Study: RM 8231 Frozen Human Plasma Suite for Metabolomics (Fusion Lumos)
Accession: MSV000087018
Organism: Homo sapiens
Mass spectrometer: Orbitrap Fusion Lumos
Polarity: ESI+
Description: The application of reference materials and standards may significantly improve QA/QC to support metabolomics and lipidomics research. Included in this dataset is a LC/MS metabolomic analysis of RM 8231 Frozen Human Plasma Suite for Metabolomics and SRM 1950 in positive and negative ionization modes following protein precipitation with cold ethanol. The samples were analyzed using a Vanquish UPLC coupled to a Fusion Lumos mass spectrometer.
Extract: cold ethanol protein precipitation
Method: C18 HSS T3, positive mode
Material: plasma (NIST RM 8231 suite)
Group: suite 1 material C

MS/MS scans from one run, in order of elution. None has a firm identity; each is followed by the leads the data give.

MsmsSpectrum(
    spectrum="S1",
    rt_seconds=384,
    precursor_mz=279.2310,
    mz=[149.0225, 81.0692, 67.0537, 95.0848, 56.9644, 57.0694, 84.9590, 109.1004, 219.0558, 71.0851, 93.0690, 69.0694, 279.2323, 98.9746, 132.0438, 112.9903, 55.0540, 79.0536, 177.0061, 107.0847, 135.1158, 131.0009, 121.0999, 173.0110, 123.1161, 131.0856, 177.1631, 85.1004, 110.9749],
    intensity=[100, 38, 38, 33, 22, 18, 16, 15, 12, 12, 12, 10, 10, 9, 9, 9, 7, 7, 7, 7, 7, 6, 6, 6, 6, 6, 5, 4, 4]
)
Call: Ion formula C18H31O2+; adduct and structure open. Confidence 1.00.
Peak formulas, by exact mass: 279.2323 precursor | 177.1631 C13H21+ | 135.1158 C10H15+ | 123.1161 C9H15+ | 121.0999 C9H13+ | 109.1004 C8H13+ | 107.0847 C8H11+ | 95.0848 C7H11+ | 93.0690 C7H9+ | 85.1004 C6H13+ | 81.0692 C6H9+ | 79.0536 C6H7+ | 71.0851 C5H11+ | 69.0694 C5H9+ | 67.0537 C5H7+ | 57.0694 C4H9+ | 55.0540 C4H7+

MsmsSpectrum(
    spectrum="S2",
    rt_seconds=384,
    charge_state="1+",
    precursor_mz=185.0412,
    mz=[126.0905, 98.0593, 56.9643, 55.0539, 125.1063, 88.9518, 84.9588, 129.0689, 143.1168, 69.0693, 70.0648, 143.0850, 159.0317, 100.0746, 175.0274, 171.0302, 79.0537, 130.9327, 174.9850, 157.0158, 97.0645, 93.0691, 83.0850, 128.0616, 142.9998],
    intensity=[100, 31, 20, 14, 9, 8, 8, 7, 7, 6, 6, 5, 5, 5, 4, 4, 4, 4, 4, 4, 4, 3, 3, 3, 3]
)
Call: Best ion formula, uncertain: C6H10NaO5+. This spectrum alone may not be enough to confirm it. Much of the strong signal is not assigned to this ion.

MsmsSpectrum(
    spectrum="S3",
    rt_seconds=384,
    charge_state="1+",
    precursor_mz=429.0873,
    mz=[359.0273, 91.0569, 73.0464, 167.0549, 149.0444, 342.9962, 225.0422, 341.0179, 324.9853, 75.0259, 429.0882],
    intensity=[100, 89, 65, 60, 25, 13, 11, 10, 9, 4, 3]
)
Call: Reads as siloxane background ion. Confidence 0.95.

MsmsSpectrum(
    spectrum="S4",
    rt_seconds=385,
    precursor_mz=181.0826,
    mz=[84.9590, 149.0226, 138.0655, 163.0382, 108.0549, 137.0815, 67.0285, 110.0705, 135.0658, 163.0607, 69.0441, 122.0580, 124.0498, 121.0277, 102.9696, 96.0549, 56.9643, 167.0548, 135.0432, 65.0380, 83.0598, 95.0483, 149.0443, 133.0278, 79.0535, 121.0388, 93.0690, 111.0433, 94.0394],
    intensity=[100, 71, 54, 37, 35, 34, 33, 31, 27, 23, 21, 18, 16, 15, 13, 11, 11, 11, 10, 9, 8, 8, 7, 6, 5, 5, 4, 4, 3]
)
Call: Best ion formula, uncertain: C8H14NaO3+. This spectrum alone may not be enough to confirm it.

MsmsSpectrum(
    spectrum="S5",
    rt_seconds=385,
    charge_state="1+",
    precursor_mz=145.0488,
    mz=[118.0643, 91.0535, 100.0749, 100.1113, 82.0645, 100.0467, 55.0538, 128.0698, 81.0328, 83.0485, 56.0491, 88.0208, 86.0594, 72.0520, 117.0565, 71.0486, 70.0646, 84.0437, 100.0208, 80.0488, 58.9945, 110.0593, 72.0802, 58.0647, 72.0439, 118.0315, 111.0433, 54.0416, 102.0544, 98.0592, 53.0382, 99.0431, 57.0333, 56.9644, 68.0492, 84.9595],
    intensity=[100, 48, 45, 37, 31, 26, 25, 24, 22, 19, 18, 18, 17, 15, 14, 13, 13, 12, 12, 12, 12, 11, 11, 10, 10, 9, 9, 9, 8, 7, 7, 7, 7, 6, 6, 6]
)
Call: Precursor loses CH2O2 + H2O to 81.0328, C2H2O3 to 71.0486. Small ions: 111.0433 C6H7O2+, 110.0593 C6H8NO+, 99.0431 C5H7O2+, 91.0535 C7H7+, 84.0437 C4H6NO+, 83.0485 C5H7O+, 82.0645 C5H8N+, 81.0328 C5H5O+, 80.0488 C5H6N+, 72.0439 C3H6NO+, 71.0486 C4H7O+, 68.0492 C4H6N+, 57.0333 C3H5O+, 55.0538 C4H7+, 53.0382 C4H5+. Possible markers: 91.0535 (benzyl or tropylium). Formula: undetermined. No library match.

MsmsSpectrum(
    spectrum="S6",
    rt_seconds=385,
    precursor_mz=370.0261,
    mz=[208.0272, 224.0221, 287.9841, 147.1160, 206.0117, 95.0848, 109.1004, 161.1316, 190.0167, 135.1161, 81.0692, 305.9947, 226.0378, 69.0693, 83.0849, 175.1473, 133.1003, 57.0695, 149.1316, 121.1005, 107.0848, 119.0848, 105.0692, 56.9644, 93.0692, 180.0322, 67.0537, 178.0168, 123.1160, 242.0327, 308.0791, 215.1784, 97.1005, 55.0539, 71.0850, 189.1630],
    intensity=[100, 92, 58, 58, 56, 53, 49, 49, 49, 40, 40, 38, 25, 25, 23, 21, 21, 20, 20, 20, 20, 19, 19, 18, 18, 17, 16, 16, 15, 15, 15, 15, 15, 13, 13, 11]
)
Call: Small ions: 161.1316 C12H17+, 149.1316 C11H17+, 147.1160 C11H15+, 135.1161 C10H15+, 133.1003 C10H13+, 123.1160 C9H15+, 121.1005 C9H13+, 119.0848 C9H11+, 109.1004 C8H13+, 107.0848 C8H11+, 105.0692 C8H9+, 97.1005 C7H13+, 95.0848 C7H11+, 93.0692 C7H9+, 83.0849 C6H11+, 81.0692 C6H9+, 71.0850 C5H11+, 69.0693 C5H9+, 67.0537 C5H7+, 57.0695 C4H9+, 55.0539 C4H7+. Candidate ion formulas, none certain: C15H15Cl2N3O2P+ (83% of fragment height). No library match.

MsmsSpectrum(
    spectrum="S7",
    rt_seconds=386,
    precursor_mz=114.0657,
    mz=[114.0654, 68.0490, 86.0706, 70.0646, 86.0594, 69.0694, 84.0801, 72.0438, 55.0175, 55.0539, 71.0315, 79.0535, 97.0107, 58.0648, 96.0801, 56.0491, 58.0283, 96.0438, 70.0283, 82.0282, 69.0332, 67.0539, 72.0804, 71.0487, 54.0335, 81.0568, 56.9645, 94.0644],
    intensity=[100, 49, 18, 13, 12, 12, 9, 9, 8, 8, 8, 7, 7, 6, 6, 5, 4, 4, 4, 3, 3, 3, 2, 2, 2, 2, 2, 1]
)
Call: Likely formula C4H7N3O ([M+H]+, ion C4H8N3O+).

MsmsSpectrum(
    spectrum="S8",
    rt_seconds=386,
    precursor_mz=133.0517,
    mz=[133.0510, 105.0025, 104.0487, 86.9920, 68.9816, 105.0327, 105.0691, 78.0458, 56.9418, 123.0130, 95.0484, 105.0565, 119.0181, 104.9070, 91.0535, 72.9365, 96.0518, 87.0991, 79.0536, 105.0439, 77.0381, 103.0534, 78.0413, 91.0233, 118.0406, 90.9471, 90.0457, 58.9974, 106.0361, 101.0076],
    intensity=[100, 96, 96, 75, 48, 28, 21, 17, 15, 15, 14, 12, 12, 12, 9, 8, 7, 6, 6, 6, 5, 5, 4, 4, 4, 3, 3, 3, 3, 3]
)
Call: Precursor loses CO to 105.0565. Small ions: 105.0439 C6H5N2+, 104.0487 C7H6N+, 91.0535 C7H7+, 79.0536 C6H7+, 77.0381 C6H5+. Formula: undetermined. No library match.

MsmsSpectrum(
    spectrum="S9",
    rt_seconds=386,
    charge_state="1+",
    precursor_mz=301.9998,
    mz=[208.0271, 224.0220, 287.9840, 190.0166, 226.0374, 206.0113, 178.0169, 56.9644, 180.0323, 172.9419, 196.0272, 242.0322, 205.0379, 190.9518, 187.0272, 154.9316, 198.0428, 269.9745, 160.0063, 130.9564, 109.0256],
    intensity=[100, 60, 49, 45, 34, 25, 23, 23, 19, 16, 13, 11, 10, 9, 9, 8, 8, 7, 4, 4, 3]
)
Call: Likely calcium adduct ion: CaC9H12NO6S+. Confidence 0.65.

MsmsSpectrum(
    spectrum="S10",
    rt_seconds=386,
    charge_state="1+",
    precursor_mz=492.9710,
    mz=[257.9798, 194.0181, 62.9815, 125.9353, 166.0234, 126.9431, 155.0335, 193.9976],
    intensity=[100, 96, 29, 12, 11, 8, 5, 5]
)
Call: Reads as inorganic or metal-containing ion. Confidence 0.80.

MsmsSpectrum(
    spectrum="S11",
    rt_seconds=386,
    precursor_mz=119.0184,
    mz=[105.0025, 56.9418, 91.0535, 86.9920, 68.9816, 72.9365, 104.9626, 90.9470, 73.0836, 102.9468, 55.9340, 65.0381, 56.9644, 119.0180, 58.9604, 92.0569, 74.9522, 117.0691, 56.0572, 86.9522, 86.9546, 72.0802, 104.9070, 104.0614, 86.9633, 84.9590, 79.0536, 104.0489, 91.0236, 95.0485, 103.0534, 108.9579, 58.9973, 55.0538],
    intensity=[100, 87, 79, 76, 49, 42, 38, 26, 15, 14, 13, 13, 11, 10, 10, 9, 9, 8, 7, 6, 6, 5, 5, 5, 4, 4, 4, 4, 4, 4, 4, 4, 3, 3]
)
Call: Reads as inorganic or metal-containing ion. Confidence 0.80.

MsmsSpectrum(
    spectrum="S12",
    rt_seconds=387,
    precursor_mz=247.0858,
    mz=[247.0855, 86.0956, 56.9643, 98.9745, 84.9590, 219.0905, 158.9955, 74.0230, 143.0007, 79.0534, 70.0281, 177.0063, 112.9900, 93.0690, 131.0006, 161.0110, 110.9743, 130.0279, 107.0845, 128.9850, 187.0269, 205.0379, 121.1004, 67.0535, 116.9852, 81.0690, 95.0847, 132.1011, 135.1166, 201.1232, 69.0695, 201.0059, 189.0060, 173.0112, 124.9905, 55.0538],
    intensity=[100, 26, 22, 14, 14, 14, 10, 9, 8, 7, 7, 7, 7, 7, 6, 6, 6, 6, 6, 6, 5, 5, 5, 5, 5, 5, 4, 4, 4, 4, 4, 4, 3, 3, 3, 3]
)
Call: Precursor loses CO to 219.0905, C3H6 to 205.0379. Small ions: 132.1011 C6H14NO2+, 121.1004 C9H13+, 107.0845 C8H11+, 95.0847 C7H11+, 93.0690 C7H9+, 86.0956 C5H12N+, 81.0690 C6H9+, 79.0534 C6H7+, 74.0230 C2H4NO2+, 70.0281 C3H4NO+, 69.0695 C5H9+, 67.0535 C5H7+, 55.0538 C4H7+. Possible markers: 86.0956 (leucine or isoleucine immonium). Formula: undetermined. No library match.

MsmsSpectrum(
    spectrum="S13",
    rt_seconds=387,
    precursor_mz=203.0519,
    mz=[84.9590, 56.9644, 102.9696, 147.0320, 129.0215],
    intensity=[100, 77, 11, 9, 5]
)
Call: Likely calcium adduct ion: CaC6H15N2OS+. Confidence 0.61.

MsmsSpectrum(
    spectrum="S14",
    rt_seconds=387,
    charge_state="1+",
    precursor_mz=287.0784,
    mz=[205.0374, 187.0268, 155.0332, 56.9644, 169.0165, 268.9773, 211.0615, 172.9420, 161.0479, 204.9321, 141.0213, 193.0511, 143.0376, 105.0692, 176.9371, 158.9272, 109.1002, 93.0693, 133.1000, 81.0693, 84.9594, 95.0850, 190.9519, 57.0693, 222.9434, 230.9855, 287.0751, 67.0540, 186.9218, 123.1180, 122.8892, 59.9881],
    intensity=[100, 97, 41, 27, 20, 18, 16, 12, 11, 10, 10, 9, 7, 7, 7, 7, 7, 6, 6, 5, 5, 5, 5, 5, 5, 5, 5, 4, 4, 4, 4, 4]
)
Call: Precursor loses C6H10O4 to 141.0213. Small ions: 155.0332 C7H7O4+, 133.1000 C10H13+, 109.1002 C8H13+, 105.0692 C8H9+, 95.0850 C7H11+, 93.0693 C7H9+, 81.0693 C6H9+, 57.0693 C4H9+. Formula: undetermined. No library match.

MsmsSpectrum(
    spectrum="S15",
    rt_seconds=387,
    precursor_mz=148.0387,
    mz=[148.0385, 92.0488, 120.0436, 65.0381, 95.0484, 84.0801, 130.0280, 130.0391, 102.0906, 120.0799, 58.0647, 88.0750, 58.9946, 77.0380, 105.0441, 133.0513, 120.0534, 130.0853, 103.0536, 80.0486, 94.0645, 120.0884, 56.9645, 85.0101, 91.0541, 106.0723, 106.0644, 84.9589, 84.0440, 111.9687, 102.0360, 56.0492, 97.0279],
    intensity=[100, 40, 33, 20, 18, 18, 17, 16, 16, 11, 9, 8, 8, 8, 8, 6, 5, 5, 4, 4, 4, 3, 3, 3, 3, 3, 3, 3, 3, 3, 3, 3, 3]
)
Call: Likely formula C8H5NO2 ([M+H]+, ion C8H6NO2+).
